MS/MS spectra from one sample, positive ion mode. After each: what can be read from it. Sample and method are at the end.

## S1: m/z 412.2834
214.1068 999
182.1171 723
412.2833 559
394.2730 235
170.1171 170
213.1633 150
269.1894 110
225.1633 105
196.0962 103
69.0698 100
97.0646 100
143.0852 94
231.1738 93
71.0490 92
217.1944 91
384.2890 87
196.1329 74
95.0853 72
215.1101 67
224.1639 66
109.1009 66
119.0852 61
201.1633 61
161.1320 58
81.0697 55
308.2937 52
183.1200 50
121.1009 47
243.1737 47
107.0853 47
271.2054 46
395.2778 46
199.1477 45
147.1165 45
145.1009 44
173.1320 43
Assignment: Ion formula C26H38NO3+; adduct and structure open. Class: Prenol lipids. Estimated probability 0.99. RT = 8.3 min.
Peaks:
m/z 69.0698 C5H9+
m/z 71.0490 C4H7O+
m/z 81.0697 C6H9+
m/z 95.0853 C7H11+
m/z 97.0646 C6H9O+
m/z 107.0853 C8H11+
m/z 109.1009 C8H13+
m/z 119.0852 C9H11+
m/z 143.0852 C11H11+
m/z 145.1009 C11H13+
m/z 161.1320 C12H17+
m/z 170.1171 C9H16NO2+
m/z 173.1320 C13H17+
m/z 182.1171 C10H16NO2+
m/z 196.0962 C10H14NO3+
m/z 196.1329 C11H18NO2+
m/z 199.1477 C15H19+
m/z 201.1633 C15H21+
m/z 213.1633 C16H21+ loss of C10H17NO3
m/z 217.1944 C16H25+ loss of C10H13NO3
m/z 224.1639 C13H22NO2+ loss of C13H16O
m/z 225.1633 C17H21+ loss of C9H17NO3
m/z 231.1738 C16H23O+ loss of C10H15NO2
m/z 243.1737 C17H23O+ loss of C9H15NO2
m/z 269.1894 C19H25O+ loss of C7H13NO2
m/z 271.2054 C19H27O+ loss of C7H11NO2
m/z 384.2890 C25H38NO2+ loss of CO
m/z 394.2730 C26H36NO2+ loss of H2O
m/z 412.2833 C26H38NO3+ (precursor)

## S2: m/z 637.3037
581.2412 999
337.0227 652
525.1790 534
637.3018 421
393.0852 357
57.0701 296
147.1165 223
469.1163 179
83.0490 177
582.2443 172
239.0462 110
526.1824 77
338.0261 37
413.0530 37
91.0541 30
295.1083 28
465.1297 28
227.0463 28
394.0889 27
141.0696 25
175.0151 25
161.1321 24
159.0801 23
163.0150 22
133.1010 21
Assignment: Ion formula probably C33H51O8P2+. Estimated probability 0.58. RT = 8.3 min.
Possible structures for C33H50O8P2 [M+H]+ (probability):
CC(C)(C)c1ccc(OP2(=O)OCC3(CO2)COP(=O)(Oc2ccc(C(C)(C)C)cc2C(C)(C)C)OC3)c(C(C)(C)C)c1 (47%)
other (53%)
Peaks:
m/z 57.0701 C4H9+
m/z 83.0490 C5H7O+
m/z 239.0462 C11H12O4P+
m/z 337.0227 C11H15O8P2+
m/z 393.0852 C15H23O8P2+
m/z 469.1163 C21H27O8P2+ loss of C12H24
m/z 525.1790 C25H35O8P2+ loss of C8H16
m/z 581.2412 C29H43O8P2+ loss of C4H8
m/z 637.3018 C33H51O8P2+ (precursor)

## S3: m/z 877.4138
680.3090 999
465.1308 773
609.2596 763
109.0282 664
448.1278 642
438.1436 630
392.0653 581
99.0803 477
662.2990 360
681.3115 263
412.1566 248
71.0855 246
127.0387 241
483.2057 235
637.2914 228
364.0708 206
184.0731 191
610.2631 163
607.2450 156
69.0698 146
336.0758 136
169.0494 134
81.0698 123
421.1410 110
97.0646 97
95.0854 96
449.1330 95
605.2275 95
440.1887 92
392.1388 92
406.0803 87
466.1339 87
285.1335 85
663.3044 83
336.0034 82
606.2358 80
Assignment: Small ions: 169.0494 C8H9O4+, 127.0387 C6H7O3+, 109.0282 C6H5O2+, 99.0803 C6H11O+, 97.0646 C6H9O+, 95.0854 C7H11+, 81.0698 C6H9+, 71.0855 C5H11+, 69.0698 C5H9+. No formula scored well. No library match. RT = 8.4 min

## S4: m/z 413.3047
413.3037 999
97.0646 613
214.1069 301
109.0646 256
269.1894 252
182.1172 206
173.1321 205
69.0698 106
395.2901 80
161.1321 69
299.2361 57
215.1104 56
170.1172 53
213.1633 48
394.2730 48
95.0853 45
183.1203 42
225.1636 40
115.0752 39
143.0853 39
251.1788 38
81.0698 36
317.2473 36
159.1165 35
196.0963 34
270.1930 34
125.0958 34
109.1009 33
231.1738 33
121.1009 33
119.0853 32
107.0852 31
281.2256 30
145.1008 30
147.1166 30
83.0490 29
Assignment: Ion formula probably C27H41O3+. Estimated probability 0.57. RT = 8.4 min.
Possible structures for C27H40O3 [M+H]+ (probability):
spirost-4-en-3-one, CC1CCC2(OC1)OC1CC3C4CCC5=CC(=O)CCC5(C)C4CCC3(C)C1C2C (44%)
other (56%)
Peaks:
m/z 69.0698 C5H9+
m/z 81.0698 C6H9+
m/z 83.0490 C5H7O+
m/z 95.0853 C7H11+
m/z 97.0646 C6H9O+
m/z 107.0852 C8H11+
m/z 109.0646 C7H9O+
m/z 109.1009 C8H13+
m/z 115.0752 C6H11O2+
m/z 119.0853 C9H11+
m/z 125.0958 C8H13O+
m/z 143.0853 C11H11+
m/z 145.1008 C11H13+
m/z 159.1165 C12H15+
m/z 161.1321 C12H17+
m/z 173.1321 C13H17+
m/z 213.1633 C16H21+
m/z 225.1636 C17H21+ loss of C10H20O3
m/z 231.1738 C16H23O+ loss of C11H18O2
m/z 251.1788 C19H23+ loss of C8H18O3
m/z 269.1894 C19H25O+ loss of C8H16O2
m/z 281.2256 C21H29+ loss of C6H12O3
m/z 299.2361 C21H31O+ loss of C6H10O2
m/z 317.2473 C21H33O2+ loss of C6H8O
m/z 413.3037 C27H41O3+ (precursor)

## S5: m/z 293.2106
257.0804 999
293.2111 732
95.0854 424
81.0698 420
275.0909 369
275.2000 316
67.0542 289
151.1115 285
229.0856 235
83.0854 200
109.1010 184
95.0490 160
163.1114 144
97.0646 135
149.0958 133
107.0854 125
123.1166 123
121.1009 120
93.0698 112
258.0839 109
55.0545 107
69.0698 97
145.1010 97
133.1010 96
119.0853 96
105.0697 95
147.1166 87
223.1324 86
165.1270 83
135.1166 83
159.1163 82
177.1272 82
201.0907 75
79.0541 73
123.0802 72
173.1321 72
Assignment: Ion formula C18H29O3+; adduct and structure open. Estimated probability 0.98. RT = 8.4 min.
Peaks:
m/z 55.0545 C4H7+
m/z 67.0542 C5H7+
m/z 69.0698 C5H9+
m/z 79.0541 C6H7+
m/z 81.0698 C6H9+
m/z 83.0854 C6H11+
m/z 93.0698 C7H9+
m/z 95.0490 C6H7O+ loss of C12H22O2
m/z 95.0854 C7H11+ loss of C11H18O3
m/z 97.0646 C6H9O+ loss of C12H20O2
m/z 105.0697 C8H9+ loss of C10H20O3
m/z 107.0854 C8H11+ loss of C10H18O3
m/z 109.1010 C8H13+ loss of C10H16O3
m/z 119.0853 C9H11+ loss of C9H18O3
m/z 123.0802 C8H11O+ loss of C10H18O2
m/z 123.1166 C9H15+ loss of C9H14O3
m/z 135.1166 C10H15+ loss of C8H14O3
m/z 145.1010 C11H13+ loss of C7H16O3
m/z 149.0958 C10H13O+ loss of C8H16O2
m/z 151.1115 C10H15O+ loss of C8H14O2
m/z 159.1163 C12H15+ loss of C6H14O3
m/z 163.1114 C11H15O+ loss of C7H14O2
m/z 165.1270 C11H17O+ loss of C7H12O2
m/z 173.1321 C13H17+ loss of C5H12O3
m/z 177.1272 C12H17O+ loss of C6H12O2
m/z 223.1324 C13H19O3+ loss of C5H10
m/z 275.2000 C18H27O2+ loss of H2O
m/z 293.2111 C18H29O3+ (precursor)

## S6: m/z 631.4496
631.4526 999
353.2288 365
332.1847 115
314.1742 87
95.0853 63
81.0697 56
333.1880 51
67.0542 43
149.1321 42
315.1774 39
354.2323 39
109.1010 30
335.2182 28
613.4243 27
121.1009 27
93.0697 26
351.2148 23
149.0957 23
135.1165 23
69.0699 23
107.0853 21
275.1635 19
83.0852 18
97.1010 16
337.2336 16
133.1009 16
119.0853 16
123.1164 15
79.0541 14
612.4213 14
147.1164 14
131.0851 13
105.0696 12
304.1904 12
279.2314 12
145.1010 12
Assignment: Small ions: 149.1321 C11H17+, 149.0957 C10H13O+, 135.1165 C10H15+, 109.1010 C8H13+, 107.0853 C8H11+, 95.0853 C7H11+, 93.0697 C7H9+, 81.0697 C6H9+, 69.0699 C5H9+, 67.0542 C5H7+. No formula scored well. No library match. RT = 8.3 min

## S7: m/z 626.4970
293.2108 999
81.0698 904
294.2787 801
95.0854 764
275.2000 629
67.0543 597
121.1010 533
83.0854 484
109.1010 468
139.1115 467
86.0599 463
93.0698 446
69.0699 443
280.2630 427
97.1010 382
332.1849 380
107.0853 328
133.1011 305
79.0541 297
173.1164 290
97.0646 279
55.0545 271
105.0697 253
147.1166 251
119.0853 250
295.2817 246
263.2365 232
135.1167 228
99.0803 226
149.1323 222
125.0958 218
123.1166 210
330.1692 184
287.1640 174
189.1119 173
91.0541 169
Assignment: Ion formula probably C36H68NO7+. This ion alone may not settle the call. Estimated probability 0.81. RT = 8.4 min.
Peaks:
m/z 55.0545 C4H7+
m/z 67.0543 C5H7+
m/z 69.0699 C5H9+
m/z 79.0541 C6H7+
m/z 81.0698 C6H9+
m/z 83.0854 C6H11+
m/z 91.0541 C7H7+
m/z 93.0698 C7H9+
m/z 95.0854 C7H11+
m/z 97.0646 C6H9O+
m/z 97.1010 C7H13+
m/z 99.0803 C6H11O+
m/z 105.0697 C8H9+
m/z 107.0853 C8H11+
m/z 109.1010 C8H13+
m/z 119.0853 C9H11+
m/z 123.1166 C9H15+
m/z 125.0958 C8H13O+
m/z 135.1167 C10H15+
m/z 139.1115 C9H15O+
m/z 149.1323 C11H17+
m/z 173.1164 C9H17O3+
m/z 189.1119 C9H17O4+
m/z 263.2365 C18H31O+
m/z 275.2000 C18H27O2+
m/z 280.2630 C18H34NO+
m/z 287.1640 C18H23O3+
m/z 293.2108 C18H29O3+
m/z 294.2787 C19H36NO+
m/z 332.1849 C19H26NO4+

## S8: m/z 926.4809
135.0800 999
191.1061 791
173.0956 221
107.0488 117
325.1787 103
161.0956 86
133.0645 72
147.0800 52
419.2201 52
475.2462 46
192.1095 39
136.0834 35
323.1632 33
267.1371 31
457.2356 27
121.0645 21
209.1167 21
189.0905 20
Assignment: [M+NH4]+ of C57H64O10; best candidate, uncertain: CC(C)(c1ccc(OCC(O)COc2ccc(C(C)(C)c3ccc(OCC4CO4)cc3)cc2)cc1)c1ccc(OCC(O)COc2ccc(C(C)(C)c3ccc(OCC4CO4)cc3)cc2)cc1. Class: Benzene and substituted derivatives. Estimated probability 0.65. RT = 8.3 min.
Possible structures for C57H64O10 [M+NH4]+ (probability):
CC(C)(c1ccc(OCC(O)COc2ccc(C(C)(C)c3ccc(OCC4CO4)cc3)cc2)cc1)c1ccc(OCC(O)COc2ccc(C(C)(C)c3ccc(OCC4CO4)cc3)cc2)cc1 (65%)
other (35%)
Peaks:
m/z 107.0488 C7H7O+
m/z 133.0645 C9H9O+
m/z 135.0800 C9H11O+
m/z 147.0800 C10H11O+
m/z 161.0956 C11H13O+
m/z 173.0956 C12H13O+
m/z 191.1061 C12H15O2+
m/z 325.1787 C21H25O3+
m/z 419.2201 C27H31O4+
m/z 475.2462 C30H35O5+

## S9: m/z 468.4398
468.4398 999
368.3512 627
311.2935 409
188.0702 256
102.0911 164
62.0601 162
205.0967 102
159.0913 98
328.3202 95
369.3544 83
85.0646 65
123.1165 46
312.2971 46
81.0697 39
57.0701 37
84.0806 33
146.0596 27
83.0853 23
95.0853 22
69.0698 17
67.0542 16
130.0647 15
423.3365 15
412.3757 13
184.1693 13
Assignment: Tentatively CCCCCCCCCCCCCCCCCC(=O)OCCN1C(C)(C)CC(O)CC1(C)C or a related isomer (C29H57NO3, [M+H]+). Class: Fatty Acyls. Estimated probability 0.69. RT = 8.2 min.
Possible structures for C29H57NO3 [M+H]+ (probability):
CCCCCCCCCCCCCCCCCC(=O)OCCN1C(C)(C)CC(O)CC1(C)C (69%)
other (31%)
Peaks:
m/z 57.0701 C4H9+
m/z 62.0601 C2H8NO+
m/z 81.0697 C6H9+
m/z 84.0806 C5H10N+
m/z 85.0646 C5H9O+
m/z 102.0911 C5H12NO+
m/z 123.1165 C9H15+
m/z 311.2935 C20H39O2+ loss of C9H19NO
m/z 328.3202 C20H42NO2+ loss of C9H16O
m/z 368.3512 C23H46NO2+ loss of C6H12O
m/z 468.4398 C29H58NO3+ (precursor)

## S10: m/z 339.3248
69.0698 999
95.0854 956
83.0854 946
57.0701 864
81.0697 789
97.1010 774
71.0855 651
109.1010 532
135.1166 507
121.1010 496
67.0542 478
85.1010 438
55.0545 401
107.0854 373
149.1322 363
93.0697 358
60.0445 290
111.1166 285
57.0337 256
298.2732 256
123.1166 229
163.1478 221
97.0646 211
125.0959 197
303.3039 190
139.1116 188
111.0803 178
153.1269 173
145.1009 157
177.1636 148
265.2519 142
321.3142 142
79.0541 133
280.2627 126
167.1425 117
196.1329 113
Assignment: Tentatively 8-hydroxydocosanoic acid, CCCCCCCCCCCCCCC(O)CCCCCCC(=O)O or a related isomer (C22H44O3, [M+H-H2O]+). Class: Fatty Acyls. Estimated probability 0.51. RT = 8.4 min.
Peaks:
m/z 55.0545 C4H7+
m/z 57.0337 C3H5O+
m/z 57.0701 C4H9+
m/z 67.0542 C5H7+
m/z 69.0698 C5H9+
m/z 71.0855 C5H11+
m/z 79.0541 C6H7+
m/z 81.0697 C6H9+
m/z 83.0854 C6H11+
m/z 85.1010 C6H13+
m/z 93.0697 C7H9+
m/z 95.0854 C7H11+
m/z 97.0646 C6H9O+
m/z 97.1010 C7H13+
m/z 107.0854 C8H11+
m/z 109.1010 C8H13+
m/z 111.0803 C7H11O+
m/z 111.1166 C8H15+
m/z 123.1166 C9H15+
m/z 125.0959 C8H13O+
m/z 135.1166 C10H15+
m/z 139.1116 C9H15O+
m/z 149.1322 C11H17+ loss of C11H26O2
m/z 153.1269 C10H17O+ loss of C12H26O
m/z 163.1478 C12H19+ loss of C10H24O2
m/z 167.1425 C11H19O+ loss of C11H24O
m/z 177.1636 C13H21+ loss of C9H22O2
m/z 265.2519 C18H33O+ loss of C4H10O
m/z 303.3039 C22H39+ loss of 2 H2O
m/z 321.3142 C22H41O+ loss of H2O

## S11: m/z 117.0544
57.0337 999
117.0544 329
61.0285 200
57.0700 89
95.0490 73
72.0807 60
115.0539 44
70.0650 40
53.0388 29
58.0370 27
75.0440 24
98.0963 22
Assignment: Likely formula C5H8O3 ([M+H]+, ion C5H9O3+). This scan alone may not settle the call. Estimated probability 0.79. RT = 8.2 min.
Peaks:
m/z 57.0337 C3H5O+ loss of C2H4O2
m/z 61.0285 C2H5O2+ loss of C3H4O
m/z 117.0544 C5H9O3+ (precursor)

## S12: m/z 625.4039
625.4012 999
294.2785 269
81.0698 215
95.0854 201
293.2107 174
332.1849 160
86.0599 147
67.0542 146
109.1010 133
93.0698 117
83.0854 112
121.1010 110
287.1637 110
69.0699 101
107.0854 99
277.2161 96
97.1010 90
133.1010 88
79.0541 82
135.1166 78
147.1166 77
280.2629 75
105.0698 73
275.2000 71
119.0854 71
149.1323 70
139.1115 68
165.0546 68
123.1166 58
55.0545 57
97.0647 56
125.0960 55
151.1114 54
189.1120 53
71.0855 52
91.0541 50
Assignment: Formula candidates: C33H57N2O9+ (100% of fragment height). If C33H57N2O9+: fragments: 332.1849 C19H26NO4+, 294.2785 C19H36NO+, 293.2107 C18H29O3+, 287.1637 C18H23O3+, 280.2629 C18H34NO+, 277.2161 C18H29O2+, 275.2000 C18H27O2+, 189.1120 C9H17O4+, 165.0546 C9H9O3+, 151.1114 C10H15O+, 149.1323 C11H17+, 139.1115 C9H15O+, 135.1166 C10H15+, 125.0960 C8H13O+, 123.1166 C9H15+, 119.0854 C9H11+, 109.1010 C8H13+, 107.0854 C8H11+, 105.0698 C8H9+, 97.1010 C7H13+, 97.0647 C6H9O+, 95.0854 C7H11+, 93.0698 C7H9+, 91.0541 C7H7+, 86.0599 C4H8NO+, 83.0854 C6H11+, 81.0698 C6H9+, 79.0541 C6H7+, 71.0855 C5H11+, 69.0699 C5H9+, 67.0542 C5H7+, 55.0545 C4H7+. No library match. RT = 8.4 min

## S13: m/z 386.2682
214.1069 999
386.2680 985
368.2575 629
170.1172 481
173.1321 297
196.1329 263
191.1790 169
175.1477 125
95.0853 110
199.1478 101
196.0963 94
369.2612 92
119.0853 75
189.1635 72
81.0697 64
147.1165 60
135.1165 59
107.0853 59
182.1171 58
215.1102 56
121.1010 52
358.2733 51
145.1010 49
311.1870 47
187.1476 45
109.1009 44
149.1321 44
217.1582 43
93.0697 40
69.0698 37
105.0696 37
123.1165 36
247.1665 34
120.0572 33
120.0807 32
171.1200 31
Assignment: Likely formula C24H35NO3 ([M+H]+, ion C24H36NO3+). Estimated probability 0.91. RT = 8.4 min.
Peaks:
m/z 81.0697 C6H9+
m/z 93.0697 C7H9+
m/z 95.0853 C7H11+
m/z 107.0853 C8H11+
m/z 109.1009 C8H13+
m/z 119.0853 C9H11+
m/z 135.1165 C10H15+
m/z 145.1010 C11H13+
m/z 149.1321 C11H17+
m/z 170.1172 C9H16NO2+
m/z 173.1321 C13H17+
m/z 175.1477 C13H19+
m/z 182.1171 C10H16NO2+
m/z 187.1476 C14H19+ loss of C10H17NO3
m/z 189.1635 C14H21+ loss of C10H15NO3
m/z 191.1790 C14H23+ loss of C10H13NO3
m/z 196.0963 C10H14NO3+ loss of C14H22
m/z 196.1329 C11H18NO2+ loss of C13H18O
m/z 199.1478 C15H19+ loss of C9H17NO3
m/z 217.1582 C15H21O+ loss of C9H15NO2
m/z 358.2733 C23H36NO2+ loss of CO
m/z 368.2575 C24H34NO2+ loss of H2O
m/z 386.2680 C24H36NO3+ (precursor)

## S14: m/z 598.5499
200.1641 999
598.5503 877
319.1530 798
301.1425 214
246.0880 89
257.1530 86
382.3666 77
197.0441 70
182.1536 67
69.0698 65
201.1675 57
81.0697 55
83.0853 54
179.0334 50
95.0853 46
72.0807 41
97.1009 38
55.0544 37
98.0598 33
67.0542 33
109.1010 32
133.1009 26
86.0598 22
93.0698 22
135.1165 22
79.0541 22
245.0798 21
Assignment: Small ions: 83.0853 C6H11+, 81.0697 C6H9+, 69.0698 C5H9+. Formula candidates: C35H72N3O4+ (92% of fragment height). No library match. RT = 8.3 min

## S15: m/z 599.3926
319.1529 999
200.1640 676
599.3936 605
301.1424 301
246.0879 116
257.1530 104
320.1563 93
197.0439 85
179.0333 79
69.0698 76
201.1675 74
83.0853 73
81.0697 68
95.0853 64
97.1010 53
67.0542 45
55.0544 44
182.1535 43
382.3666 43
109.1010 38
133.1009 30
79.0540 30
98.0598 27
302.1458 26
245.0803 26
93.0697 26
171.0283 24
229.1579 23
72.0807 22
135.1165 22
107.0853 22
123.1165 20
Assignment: Small ions: 97.1010 C7H13+, 95.0853 C7H11+, 83.0853 C6H11+, 81.0697 C6H9+, 69.0698 C5H9+. No formula scored well. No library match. RT = 8.3 min

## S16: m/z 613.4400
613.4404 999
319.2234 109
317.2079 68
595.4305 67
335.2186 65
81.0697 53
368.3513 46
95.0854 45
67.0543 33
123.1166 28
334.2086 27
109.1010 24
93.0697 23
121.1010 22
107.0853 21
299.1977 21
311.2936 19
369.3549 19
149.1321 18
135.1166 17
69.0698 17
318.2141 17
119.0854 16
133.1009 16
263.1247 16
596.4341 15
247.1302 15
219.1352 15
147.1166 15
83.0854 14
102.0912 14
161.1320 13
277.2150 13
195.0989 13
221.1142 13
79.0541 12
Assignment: Neutral losses: H2O to 595.4305. Small ions: 161.1320 C12H17+, 149.1321 C11H17+, 135.1166 C10H15+, 123.1166 C9H15+, 119.0854 C9H11+, 109.1010 C8H13+, 107.0853 C8H11+, 102.0912 C5H12NO+, 95.0854 C7H11+, 93.0697 C7H9+, 83.0854 C6H11+, 81.0697 C6H9+, 79.0541 C6H7+, 69.0698 C5H9+, 67.0543 C5H7+. No formula scored well. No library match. RT = 8.3 min

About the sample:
Organism or sample type: Alternaria
MS platform: Q Exactive
Preparation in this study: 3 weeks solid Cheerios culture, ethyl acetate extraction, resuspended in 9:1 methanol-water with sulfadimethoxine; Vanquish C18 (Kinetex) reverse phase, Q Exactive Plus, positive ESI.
Material: fungal culture extract
Method: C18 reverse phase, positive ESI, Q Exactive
Time: 3 weeks
Extract: ethyl acetate
Data set: Chemical and Genetic Fungal Diversity
Keywords: LCMS, ALTERNARIA
Accession: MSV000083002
